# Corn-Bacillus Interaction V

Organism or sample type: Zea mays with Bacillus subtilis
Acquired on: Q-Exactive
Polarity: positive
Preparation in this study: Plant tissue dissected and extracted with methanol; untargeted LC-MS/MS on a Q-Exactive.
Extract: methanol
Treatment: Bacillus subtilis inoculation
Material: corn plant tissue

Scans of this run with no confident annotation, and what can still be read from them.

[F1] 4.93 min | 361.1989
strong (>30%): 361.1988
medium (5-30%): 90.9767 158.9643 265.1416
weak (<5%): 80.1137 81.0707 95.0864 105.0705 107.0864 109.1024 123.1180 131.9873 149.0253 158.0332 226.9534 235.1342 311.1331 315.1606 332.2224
Best ion formula, uncertain: C19H30NaO5+. A better scan would help confirm this.

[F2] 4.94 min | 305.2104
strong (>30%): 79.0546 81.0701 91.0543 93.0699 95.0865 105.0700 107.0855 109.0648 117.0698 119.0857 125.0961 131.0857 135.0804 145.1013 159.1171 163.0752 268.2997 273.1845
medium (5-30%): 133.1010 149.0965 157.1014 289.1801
Losses from the precursor: CH4O to 273.1845. Low-mass fragments fit 159.1171 C12H15+, 157.1014 C12H13+, 149.0965 C10H13O+, 145.1013 C11H13+, 135.0804 C9H11O+, 133.1010 C10H13+, 131.0857 C10H11+, 125.0961 C8H13O+, 119.0857 C9H11+, 117.0698 C9H9+, 109.0648 C7H9O+, 107.0855 C8H11+, 105.0700 C8H9+, 93.0699 C7H9+, 91.0543 C7H7+, 81.0701 C6H9+, 79.0546 C6H7+. Commonly read as 91.0543 (benzyl or tropylium), though other structures fit.

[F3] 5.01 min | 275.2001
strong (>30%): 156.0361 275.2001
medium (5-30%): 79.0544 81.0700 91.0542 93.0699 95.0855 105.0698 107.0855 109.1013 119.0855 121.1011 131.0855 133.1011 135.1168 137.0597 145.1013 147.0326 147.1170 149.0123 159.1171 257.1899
Ion formula C18H27O2+; adduct and structure open. Class: Fatty Acyls.
Peak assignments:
- 79.0544: C6H7+
- 81.0700: C6H9+
- 91.0542: C7H7+
- 93.0699: C7H9+
- 95.0855: C7H11+
- 105.0698: C8H9+
- 107.0855: C8H11+
- 109.1013: C8H13+
- 119.0855: C9H11+
- 121.1011: C9H13+
- 131.0855: C10H11+
- 133.1011: C10H13+
- 135.1168: C10H15+
- 137.0597: C8H9O2+
- 145.1013: C11H13+
- 147.1170: C11H15+
- 159.1171: C12H15+
- 257.1899: C18H25O+ (H2O lost)
- 275.2001: C18H27O2+ precursor

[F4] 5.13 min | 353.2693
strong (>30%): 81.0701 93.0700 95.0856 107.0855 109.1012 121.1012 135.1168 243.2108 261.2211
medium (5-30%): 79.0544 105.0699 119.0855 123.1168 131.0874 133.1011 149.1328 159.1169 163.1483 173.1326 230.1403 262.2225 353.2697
Tentatively the lipid MG 18:3 (C21H36O4, [M+H]+).
Peak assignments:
- 79.0544: C6H7+
- 81.0701: C6H9+
- 93.0700: C7H9+
- 95.0856: C7H11+
- 105.0699: C8H9+
- 107.0855: C8H11+
- 109.1012: C8H13+
- 119.0855: C9H11+
- 121.1012: C9H13+
- 123.1168: C9H15+
- 133.1011: C10H13+
- 135.1168: C10H15+
- 149.1328: C11H17+
- 159.1169: C12H15+
- 163.1483: C12H19+
- 173.1326: C13H17+
- 243.2108: C18H27+
- 261.2211: C18H29O+ (C3H8O3 lost)
- 353.2697: C21H37O4+ precursor

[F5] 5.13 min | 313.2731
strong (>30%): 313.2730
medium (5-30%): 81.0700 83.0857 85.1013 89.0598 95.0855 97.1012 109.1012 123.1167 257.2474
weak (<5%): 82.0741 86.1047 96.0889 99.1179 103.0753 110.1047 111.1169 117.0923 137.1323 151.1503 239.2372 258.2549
Likely the lipid MG 16:0 (C19H38O4, [M+H-H2O]+).
Peak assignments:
- 81.0700: C6H9+
- 83.0857: C6H11+
- 85.1013: C6H13+
- 95.0855: C7H11+
- 97.1012: C7H13+
- 103.0753: C5H11O2+
- 109.1012: C8H13+
- 111.1169: C8H15+
- 123.1167: C9H15+
- 137.1323: C10H17+
- 239.2372: C16H31O+ (C3H6O2 lost)
- 257.2474: C16H33O2+ (C3H4O lost)
- 313.2730: C19H37O3+ precursor

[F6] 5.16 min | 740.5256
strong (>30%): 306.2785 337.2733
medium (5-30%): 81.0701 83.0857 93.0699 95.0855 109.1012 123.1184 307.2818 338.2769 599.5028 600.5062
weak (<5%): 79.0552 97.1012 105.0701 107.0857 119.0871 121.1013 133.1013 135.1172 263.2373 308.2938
C41H75NO8P+; most likely C41H74NO8P as [M+H]+. No structure assigned.
Peak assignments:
- 79.0552: C6H7+
- 81.0701: C6H9+
- 83.0857: C6H11+
- 93.0699: C7H9+
- 95.0855: C7H11+
- 107.0857: C8H11+
- 109.1012: C8H13+
- 306.2785: C20H36NO+
- 337.2733: C21H37O3+
- 599.5028: C39H67O4+
Structure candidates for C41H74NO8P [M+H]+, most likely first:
- LNAPE 18:2/N-18:2, CCCCCC=CCC=CCCCCCCCC(=O)NCCOP(=O)(O)OCC(O)COC(=O)CCCCCCCC=CCC=CCCCCC, p=30%
- other, p=70%

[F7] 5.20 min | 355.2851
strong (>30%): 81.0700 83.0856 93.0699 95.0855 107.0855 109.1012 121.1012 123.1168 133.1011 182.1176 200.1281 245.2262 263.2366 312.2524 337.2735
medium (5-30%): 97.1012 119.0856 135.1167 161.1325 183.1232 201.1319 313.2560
C21H39O4+; most likely C21H38O4 as [M+H]+. No structure assigned.
Peak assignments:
- 81.0700: C6H9+
- 83.0856: C6H11+
- 93.0699: C7H9+
- 95.0855: C7H11+
- 97.1012: C7H13+
- 107.0855: C8H11+
- 109.1012: C8H13+
- 119.0856: C9H11+
- 121.1012: C9H13+
- 123.1168: C9H15+
- 133.1011: C10H13+
- 135.1167: C10H15+
- 161.1325: C12H17+
- 245.2262: C18H29+
- 263.2366: C18H31O+ (C3H8O3 lost)
- 337.2735: C21H37O3+ (H2O lost)

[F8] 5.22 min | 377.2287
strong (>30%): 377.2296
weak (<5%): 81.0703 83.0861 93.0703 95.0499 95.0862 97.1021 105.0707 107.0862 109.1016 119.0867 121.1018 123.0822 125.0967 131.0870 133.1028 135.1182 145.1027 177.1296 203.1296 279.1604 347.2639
C20H34NaO5+; most likely C20H34O5 as [M+Na]+. No structure assigned.
Peak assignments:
- 81.0703: C6H9+
- 83.0861: C6H11+
- 93.0703: C7H9+
- 95.0499: C6H7O+
- 95.0862: C7H11+
- 97.1021: C7H13+
- 105.0707: C8H9+
- 107.0862: C8H11+
- 109.1016: C8H13+
- 121.1018: C9H13+
- 125.0967: C8H13O+
- 279.1604: C16H23O4+ (C4H11NaO lost)
- 377.2296: C20H34NaO5+ precursor

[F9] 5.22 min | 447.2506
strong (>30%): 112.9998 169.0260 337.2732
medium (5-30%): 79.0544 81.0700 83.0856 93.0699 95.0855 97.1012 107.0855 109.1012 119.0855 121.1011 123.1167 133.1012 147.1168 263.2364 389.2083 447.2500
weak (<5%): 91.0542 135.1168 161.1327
Ion formula C20H41NaO7P+; adduct and structure open.
Peak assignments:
- 79.0544: C6H7+
- 81.0700: C6H9+
- 83.0856: C6H11+
- 91.0542: C7H7+
- 93.0699: C7H9+
- 95.0855: C7H11+
- 97.1012: C7H13+
- 107.0855: C8H11+
- 109.1012: C8H13+
- 119.0855: C9H11+
- 121.1011: C9H13+
- 123.1167: C9H15+
- 133.1012: C10H13+
- 135.1168: C10H15+
- 147.1168: C11H15+
- 161.1327: C12H17+
- 263.2364: C18H31O+
- 447.2500: C20H41NaO7P+ precursor

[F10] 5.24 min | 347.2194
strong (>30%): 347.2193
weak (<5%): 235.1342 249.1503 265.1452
Best ion formula, uncertain: C19H32NaO4+. A better scan would help confirm this.

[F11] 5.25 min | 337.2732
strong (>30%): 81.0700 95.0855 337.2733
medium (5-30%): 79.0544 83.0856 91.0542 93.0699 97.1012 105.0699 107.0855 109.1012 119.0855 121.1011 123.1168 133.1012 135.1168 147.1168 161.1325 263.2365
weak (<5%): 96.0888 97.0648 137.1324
Tentatively the lipid MG 18:2 (C21H38O4, [M+H-H2O]+).
Peak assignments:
- 79.0544: C6H7+
- 81.0700: C6H9+
- 83.0856: C6H11+
- 91.0542: C7H7+
- 93.0699: C7H9+
- 95.0855: C7H11+
- 97.0648: C6H9O+
- 97.1012: C7H13+
- 105.0699: C8H9+
- 107.0855: C8H11+
- 109.1012: C8H13+
- 119.0855: C9H11+
- 121.1011: C9H13+
- 123.1168: C9H15+
- 133.1012: C10H13+
- 135.1168: C10H15+
- 137.1324: C10H17+
- 147.1168: C11H15+
- 161.1325: C12H17+
- 263.2365: C18H31O+ (C3H6O2 lost)
- 337.2733: C21H37O3+ precursor

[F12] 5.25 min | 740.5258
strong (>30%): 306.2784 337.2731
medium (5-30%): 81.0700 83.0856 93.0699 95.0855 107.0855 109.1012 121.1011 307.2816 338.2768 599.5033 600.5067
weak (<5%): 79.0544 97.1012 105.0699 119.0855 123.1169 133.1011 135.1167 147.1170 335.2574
C41H75NO8P+; most likely C41H74NO8P as [M+H]+. No structure assigned.
Peak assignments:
- 79.0544: C6H7+
- 81.0700: C6H9+
- 83.0856: C6H11+
- 93.0699: C7H9+
- 95.0855: C7H11+
- 107.0855: C8H11+
- 109.1012: C8H13+
- 121.1011: C9H13+
- 123.1169: C9H15+
- 133.1011: C10H13+
- 306.2784: C20H36NO+
- 337.2731: C21H37O3+
- 599.5033: C39H67O4+
Structure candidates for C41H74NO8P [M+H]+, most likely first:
- LNAPE 18:2/N-18:2, CCCCCC=CCC=CCCCCCCCC(=O)NCCOP(=O)(O)OCC(O)COC(=O)CCCCCCCC=CCC=CCCCCC, p=30%
- other, p=70%

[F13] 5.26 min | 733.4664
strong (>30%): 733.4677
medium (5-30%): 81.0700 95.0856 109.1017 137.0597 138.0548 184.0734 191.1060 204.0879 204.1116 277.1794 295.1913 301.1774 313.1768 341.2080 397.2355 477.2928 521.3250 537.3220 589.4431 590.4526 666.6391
Low-mass fragments fit 109.1017 C8H13+, 95.0856 C7H11+, 81.0700 C6H9+.

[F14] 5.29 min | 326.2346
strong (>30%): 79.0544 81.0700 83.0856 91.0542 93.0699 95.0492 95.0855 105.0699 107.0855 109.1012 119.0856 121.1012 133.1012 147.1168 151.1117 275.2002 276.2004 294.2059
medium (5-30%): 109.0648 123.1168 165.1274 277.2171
Low-mass fragments fit 165.1274 C11H17O+, 151.1117 C10H15O+, 147.1168 C11H15+, 133.1012 C10H13+, 123.1168 C9H15+, 121.1012 C9H13+, 119.0856 C9H11+, 109.1012 C8H13+, 109.0648 C7H9O+, 107.0855 C8H11+, 105.0699 C8H9+, 95.0855 C7H11+, 95.0492 C6H7O+, 93.0699 C7H9+, 91.0542 C7H7+, 83.0856 C6H11+, 81.0700 C6H9+, 79.0544 C6H7+. Commonly read as 91.0542 (benzyl or tropylium), though other structures fit.

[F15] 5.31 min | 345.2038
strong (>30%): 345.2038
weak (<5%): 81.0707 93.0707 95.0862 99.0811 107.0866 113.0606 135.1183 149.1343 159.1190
Ion formula C19H30NaO4+; adduct and structure open. A better scan would help confirm this.
Peak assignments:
- 81.0707: C6H9+
- 93.0707: C7H9+
- 95.0862: C7H11+
- 99.0811: C6H11O+
- 113.0606: C6H9O2+
- 345.2038: C19H30NaO4+ precursor
Structure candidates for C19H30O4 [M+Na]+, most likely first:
- Rapanone, CCCCCCCCCCCCCC1=C(O)C(=O)C=C(O)C1=O, p=33%
- 2-dodecyl-4,6-dihydroxybenzoic acid, CCCCCCCCCCCCc1cc(O)cc(O)c1C(=O)O, p=3%
- other, p=64%

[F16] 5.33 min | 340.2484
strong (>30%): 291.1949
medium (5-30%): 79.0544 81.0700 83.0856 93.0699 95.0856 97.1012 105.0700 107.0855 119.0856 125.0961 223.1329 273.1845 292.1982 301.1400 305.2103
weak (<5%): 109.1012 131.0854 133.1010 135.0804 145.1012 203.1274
Tentatively the lipid FA 18:4;O2 methyl ester (C19H30O4, [M+NH4]+).
Peak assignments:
- 79.0544: C6H7+
- 81.0700: C6H9+
- 83.0856: C6H11+
- 93.0699: C7H9+
- 95.0856: C7H11+
- 97.1012: C7H13+
- 105.0700: C8H9+
- 107.0855: C8H11+
- 109.1012: C8H13+
- 119.0856: C9H11+
- 125.0961: C8H13O+
- 131.0854: C10H11+
- 133.1010: C10H13+
- 203.1274: C10H19O4+
- 223.1329: C13H19O3+
- 273.1845: C18H25O2+ (CH9NO2 lost)
- 291.1949: C18H27O3+ (CH7NO lost)
- 305.2103: C19H29O3+ (H2O + NH3 lost)

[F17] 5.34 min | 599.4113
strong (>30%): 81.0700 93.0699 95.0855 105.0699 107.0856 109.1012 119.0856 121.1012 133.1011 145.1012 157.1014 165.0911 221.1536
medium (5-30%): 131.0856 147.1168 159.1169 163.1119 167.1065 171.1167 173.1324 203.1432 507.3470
Best ion formula, uncertain: C40H55O4+.
Peak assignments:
- 81.0700: C6H9+
- 93.0699: C7H9+
- 95.0855: C7H11+
- 105.0699: C8H9+
- 107.0856: C8H11+
- 109.1012: C8H13+
- 119.0856: C9H11+
- 121.1012: C9H13+
- 131.0856: C10H11+
- 133.1011: C10H13+
- 145.1012: C11H13+
- 147.1168: C11H15+
- 157.1014: C12H13+
- 159.1169: C12H15+
- 163.1119: C11H15O+
- 165.0911: C10H13O2+
- 167.1065: C10H15O2+
- 171.1167: C13H15+
- 173.1324: C13H17+
- 203.1432: C14H19O+
- 221.1536: C14H21O2+
- 507.3470: C33H47O4+ (C7H8 lost)

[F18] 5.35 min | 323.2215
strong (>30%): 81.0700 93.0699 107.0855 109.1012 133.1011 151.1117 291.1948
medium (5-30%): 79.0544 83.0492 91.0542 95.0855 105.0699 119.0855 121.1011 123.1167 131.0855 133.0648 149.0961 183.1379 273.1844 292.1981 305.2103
Tentatively the lipid FA 18:4;O2 methyl ester (C19H30O4, [M+H]+).
Peak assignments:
- 79.0544: C6H7+
- 81.0700: C6H9+
- 83.0492: C5H7O+
- 91.0542: C7H7+
- 93.0699: C7H9+
- 95.0855: C7H11+
- 105.0699: C8H9+
- 107.0855: C8H11+
- 109.1012: C8H13+
- 119.0855: C9H11+
- 121.1011: C9H13+
- 123.1167: C9H15+
- 131.0855: C10H11+
- 133.0648: C9H9O+
- 133.1011: C10H13+
- 149.0961: C10H13O+
- 151.1117: C10H15O+
- 183.1379: C11H19O2+
- 273.1844: C18H25O2+ (CH6O2 lost)
- 291.1948: C18H27O3+ (CH4O lost)
- 305.2103: C19H29O3+ (H2O lost)

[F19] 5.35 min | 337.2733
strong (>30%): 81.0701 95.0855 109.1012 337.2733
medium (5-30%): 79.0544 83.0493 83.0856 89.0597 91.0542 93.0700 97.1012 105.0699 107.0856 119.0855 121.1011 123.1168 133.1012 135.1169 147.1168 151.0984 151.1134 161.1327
Tentatively the lipid MG 18:2 (C21H38O4, [M+H-H2O]+).
Peak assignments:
- 79.0544: C6H7+
- 81.0701: C6H9+
- 83.0493: C5H7O+
- 83.0856: C6H11+
- 91.0542: C7H7+
- 93.0700: C7H9+
- 95.0855: C7H11+
- 97.1012: C7H13+
- 105.0699: C8H9+
- 107.0856: C8H11+
- 109.1012: C8H13+
- 119.0855: C9H11+
- 121.1011: C9H13+
- 123.1168: C9H15+
- 133.1012: C10H13+
- 135.1169: C10H15+
- 147.1168: C11H15+
- 161.1327: C12H17+
- 337.2733: C21H37O3+ precursor

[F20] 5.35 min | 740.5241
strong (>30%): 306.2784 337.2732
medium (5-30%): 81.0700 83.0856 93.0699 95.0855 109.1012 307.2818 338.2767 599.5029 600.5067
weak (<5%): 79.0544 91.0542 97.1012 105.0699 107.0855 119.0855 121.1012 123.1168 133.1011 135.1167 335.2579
C41H75NO8P+; most likely C41H74NO8P as [M+H]+. No structure assigned.
Peak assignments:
- 79.0544: C6H7+
- 81.0700: C6H9+
- 83.0856: C6H11+
- 93.0699: C7H9+
- 95.0855: C7H11+
- 107.0855: C8H11+
- 109.1012: C8H13+
- 121.1012: C9H13+
- 123.1168: C9H15+
- 133.1011: C10H13+
- 306.2784: C20H36NO+
- 337.2732: C21H37O3+
- 599.5029: C39H67O4+
Structure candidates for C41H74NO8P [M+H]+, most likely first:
- LNAPE 18:2/N-18:2, CCCCCC=CCC=CCCCCCCCC(=O)NCCOP(=O)(O)OCC(O)COC(=O)CCCCCCCC=CCC=CCCCCC, p=30%
- other, p=70%

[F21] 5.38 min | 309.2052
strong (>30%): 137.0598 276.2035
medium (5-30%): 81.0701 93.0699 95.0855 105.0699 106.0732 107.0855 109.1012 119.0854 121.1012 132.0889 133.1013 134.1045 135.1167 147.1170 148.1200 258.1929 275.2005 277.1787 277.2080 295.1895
C18H29O4+; most likely C18H28O4 as [M+H]+. No structure assigned. A better scan would help confirm this.
Peak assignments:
- 81.0701: C6H9+
- 93.0699: C7H9+
- 95.0855: C7H11+
- 105.0699: C8H9+
- 107.0855: C8H11+
- 109.1012: C8H13+
- 119.0854: C9H11+
- 121.1012: C9H13+
- 133.1013: C10H13+
- 135.1167: C10H15+
- 137.0598: C8H9O2+
- 147.1170: C11H15+
- 277.1787: C17H25O3+ (CH4O lost)
- 295.1895: C17H27O4+ (CH2 lost)

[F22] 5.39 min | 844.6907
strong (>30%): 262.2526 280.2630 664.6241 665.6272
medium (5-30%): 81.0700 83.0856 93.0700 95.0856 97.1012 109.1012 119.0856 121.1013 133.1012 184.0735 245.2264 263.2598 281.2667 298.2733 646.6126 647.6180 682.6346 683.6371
Tentatively the lipid HexCer 42:1;O4 (C48H93NO10, [M+H]+).
Peak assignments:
- 81.0700: C6H9+
- 83.0856: C6H11+
- 93.0700: C7H9+
- 95.0856: C7H11+
- 97.1012: C7H13+
- 109.1012: C8H13+
- 119.0856: C9H11+
- 121.1013: C9H13+
- 133.1012: C10H13+
- 184.0735: C9H12O4+•
- 245.2264: C18H29+
- 262.2526: C18H32N+
- 280.2630: C18H34NO+
- 298.2733: C18H36NO2+
- 646.6126: C42H80NO3+
- 664.6241: C42H82NO4+
- 682.6346: C42H84NO5+
- 683.6371: C46H83O3+
